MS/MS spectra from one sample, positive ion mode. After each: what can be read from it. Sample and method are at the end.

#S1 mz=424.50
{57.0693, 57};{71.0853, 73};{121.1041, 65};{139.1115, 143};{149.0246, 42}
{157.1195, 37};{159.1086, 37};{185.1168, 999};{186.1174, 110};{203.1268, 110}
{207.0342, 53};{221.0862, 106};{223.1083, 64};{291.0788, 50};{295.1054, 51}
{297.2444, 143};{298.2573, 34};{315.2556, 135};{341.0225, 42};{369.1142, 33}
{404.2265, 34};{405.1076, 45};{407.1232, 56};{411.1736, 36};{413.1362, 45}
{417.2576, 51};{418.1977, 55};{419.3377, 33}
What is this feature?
Likely siloxane background ion. This scan alone may not settle the call. Confidence 0.93. RT 328 s.

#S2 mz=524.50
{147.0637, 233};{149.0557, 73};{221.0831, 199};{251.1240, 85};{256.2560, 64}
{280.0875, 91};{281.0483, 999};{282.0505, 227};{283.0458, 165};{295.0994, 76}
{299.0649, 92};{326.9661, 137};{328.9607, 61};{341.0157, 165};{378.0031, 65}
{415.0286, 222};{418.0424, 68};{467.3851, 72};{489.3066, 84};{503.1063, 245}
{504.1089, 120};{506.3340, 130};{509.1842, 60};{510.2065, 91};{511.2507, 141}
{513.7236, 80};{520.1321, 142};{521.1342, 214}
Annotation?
Likely siloxane background ion. This scan alone may not settle the call. Confidence 0.93. RT 328 s.

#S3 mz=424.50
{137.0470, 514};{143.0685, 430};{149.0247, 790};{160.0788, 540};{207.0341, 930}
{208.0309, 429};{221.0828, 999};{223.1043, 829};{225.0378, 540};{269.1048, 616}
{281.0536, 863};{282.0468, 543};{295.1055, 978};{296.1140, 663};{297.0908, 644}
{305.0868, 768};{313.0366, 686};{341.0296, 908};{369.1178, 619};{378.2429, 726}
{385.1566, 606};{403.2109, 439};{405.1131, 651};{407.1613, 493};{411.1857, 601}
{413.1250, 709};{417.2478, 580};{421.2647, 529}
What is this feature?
Likely siloxane background ion. This scan alone may not settle the call. Confidence 0.93. RT 329 s.

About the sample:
Organism: Homo sapiens
Instrument: TripleTOF 5600+
Sample: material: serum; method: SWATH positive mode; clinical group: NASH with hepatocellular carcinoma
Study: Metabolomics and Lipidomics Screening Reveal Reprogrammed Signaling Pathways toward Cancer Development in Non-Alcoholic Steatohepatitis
Tags: NASH, HCC, Cancer, Metabolomics
